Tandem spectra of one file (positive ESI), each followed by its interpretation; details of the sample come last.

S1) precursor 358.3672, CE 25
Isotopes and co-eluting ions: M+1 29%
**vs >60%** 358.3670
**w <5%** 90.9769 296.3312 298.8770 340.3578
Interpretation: Best ion formula, uncertain: C22H48NO2+. Retention time: 166 s.

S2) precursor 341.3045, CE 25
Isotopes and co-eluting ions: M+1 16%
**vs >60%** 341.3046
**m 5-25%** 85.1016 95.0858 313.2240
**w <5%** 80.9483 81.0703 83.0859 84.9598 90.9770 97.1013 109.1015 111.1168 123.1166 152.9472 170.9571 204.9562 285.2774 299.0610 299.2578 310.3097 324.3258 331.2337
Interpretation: Best ion formula, uncertain: C21H41O3+. This scan alone may not settle the call. Retention time: 168 s.

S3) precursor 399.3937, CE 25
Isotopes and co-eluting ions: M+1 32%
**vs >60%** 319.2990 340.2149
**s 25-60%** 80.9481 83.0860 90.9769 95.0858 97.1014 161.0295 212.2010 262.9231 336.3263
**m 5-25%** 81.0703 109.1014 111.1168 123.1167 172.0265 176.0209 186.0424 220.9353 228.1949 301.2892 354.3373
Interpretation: Best ion formula, uncertain: C24H51N2O2+. This ion alone may not settle the call. Retention time: 168 s.

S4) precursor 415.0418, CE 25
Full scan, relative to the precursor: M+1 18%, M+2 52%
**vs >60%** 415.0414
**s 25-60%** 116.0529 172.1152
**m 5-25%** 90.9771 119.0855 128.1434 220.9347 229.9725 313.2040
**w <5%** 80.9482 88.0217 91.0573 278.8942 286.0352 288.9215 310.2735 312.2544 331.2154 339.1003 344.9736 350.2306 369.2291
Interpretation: Low-mass fragments fit 128.1434 C8H18N+, 119.0855 C9H11+. Retention time: 168 s.

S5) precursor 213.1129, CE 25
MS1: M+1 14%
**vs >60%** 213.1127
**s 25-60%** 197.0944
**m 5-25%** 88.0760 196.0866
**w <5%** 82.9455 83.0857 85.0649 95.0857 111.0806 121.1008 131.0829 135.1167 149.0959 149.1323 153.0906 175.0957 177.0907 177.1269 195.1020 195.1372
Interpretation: Ion C12H13N4+, likely [M+H]+ of C12H12N4; structure open. Estimated probability 0.86. Retention time: 168 s.
Possible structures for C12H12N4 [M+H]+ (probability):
  carbazole-3,6,9-triamine, Nc1ccc2c(c1)c1cc(N)ccc1n2N, p=0.13
  carbazole-2,7,9-triamine, Nc1ccc2c3ccc(N)cc3n(N)c2c1, p=0.10
  5,10-dihydrophenazine-2,8-diamine, Nc1ccc2c(c1)Nc1cc(N)ccc1N2, p=0.05
  biphenylene-2,3,6,7-tetramine, Nc1cc2c(cc1N)-c1cc(N)c(N)cc1-2, p=0.05
  other, p=0.67
Peak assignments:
  m/z 213.1127 C12H13N4+ (precursor)
  m/z 197.0944 C12H11N3+•
  m/z 196.0866 C12H10N3+ (loss of NH3)

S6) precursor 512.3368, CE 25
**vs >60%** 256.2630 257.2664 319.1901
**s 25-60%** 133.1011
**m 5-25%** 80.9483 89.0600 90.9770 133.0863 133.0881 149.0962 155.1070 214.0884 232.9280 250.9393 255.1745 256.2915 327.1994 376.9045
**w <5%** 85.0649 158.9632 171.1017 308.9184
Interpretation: Low-mass fragments fit 155.1070 C9H15O2+, 149.0962 C10H13O+, 133.1011 C10H13+, 133.0863 C6H13O3+, 89.0600 C4H9O2+. The spectrum may be mixed. Retention time: 169 s.

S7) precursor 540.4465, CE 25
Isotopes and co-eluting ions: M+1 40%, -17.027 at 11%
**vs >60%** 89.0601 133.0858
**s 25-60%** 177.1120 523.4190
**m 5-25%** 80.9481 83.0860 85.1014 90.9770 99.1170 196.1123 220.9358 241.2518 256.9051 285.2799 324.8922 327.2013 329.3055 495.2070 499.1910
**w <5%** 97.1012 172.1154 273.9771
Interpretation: [M+NH4]+ of C28H58O8; a weak lead is CCCCCCCCCCCCCCOCCOCCOCCOCCOCCOCCOCCO or something close to it. Class: Organooxygen compounds. Estimated probability 0.52. Retention time: 169 s.
Possible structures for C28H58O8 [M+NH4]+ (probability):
  CCCCCCCCCCCCCCOCCOCCOCCOCCOCCOCCOCCO, p=0.52
  other, p=0.48
Peak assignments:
  m/z 327.2013 C14H31O8+
  m/z 285.2799 C18H37O2+
  m/z 241.2518 C16H33O+
  m/z 99.1170 C7H15+
  m/z 97.1012 C7H13+
  m/z 85.1014 C6H13+
  m/z 83.0860 C6H11+

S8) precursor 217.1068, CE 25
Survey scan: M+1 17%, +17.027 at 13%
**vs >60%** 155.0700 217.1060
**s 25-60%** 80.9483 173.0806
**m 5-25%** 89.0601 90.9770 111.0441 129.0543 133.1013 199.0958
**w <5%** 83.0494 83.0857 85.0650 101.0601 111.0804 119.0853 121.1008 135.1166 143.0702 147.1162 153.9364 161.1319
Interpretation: Ion C10H17O5+, likely [M+H]+ of C10H16O5; structure open. Estimated probability 0.79. Retention time: 170 s.
Possible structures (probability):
  Lactone G (AA-DEG), O=C1CCCCC(=O)OCCOCCO1 as [M+H]+, p=0.29
  bis(2-hydroxyethyl) hexanedioate, O=C(CCCCC(=O)OCCO)OCCO as [M+H-H2O]+, p=0.05
  other, p=0.66
Peak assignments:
  m/z 217.1060 C10H17O5+ (precursor)
  m/z 199.0958 C10H15O4+ (loss of H2O)
  m/z 173.0806 C8H13O4+ (loss of C2H4O)
  m/z 155.0700 C8H11O3+ (loss of C2H6O2)
  m/z 143.0702 C7H11O3+ (loss of C3H6O2)
  m/z 129.0543 C6H9O3+ (loss of C4H8O2)
  m/z 121.1008 C9H13+ (loss of CH4O5)
  m/z 119.0853 C9H11+ (loss of CH6O5)
  m/z 111.0804 C7H11O+
  m/z 111.0441 C6H7O2+
  m/z 101.0601 C5H9O2+
  m/z 89.0601 C4H9O2+
  m/z 85.0650 C5H9O+
  m/z 83.0857 C6H11+

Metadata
Organism: Homo sapiens
Instrument: ABI Sciex 6600 TripleTOF
Study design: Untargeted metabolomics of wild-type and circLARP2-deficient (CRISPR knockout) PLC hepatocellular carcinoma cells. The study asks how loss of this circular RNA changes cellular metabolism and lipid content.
Material: Cultured cells
Genotype: wild type
Strain: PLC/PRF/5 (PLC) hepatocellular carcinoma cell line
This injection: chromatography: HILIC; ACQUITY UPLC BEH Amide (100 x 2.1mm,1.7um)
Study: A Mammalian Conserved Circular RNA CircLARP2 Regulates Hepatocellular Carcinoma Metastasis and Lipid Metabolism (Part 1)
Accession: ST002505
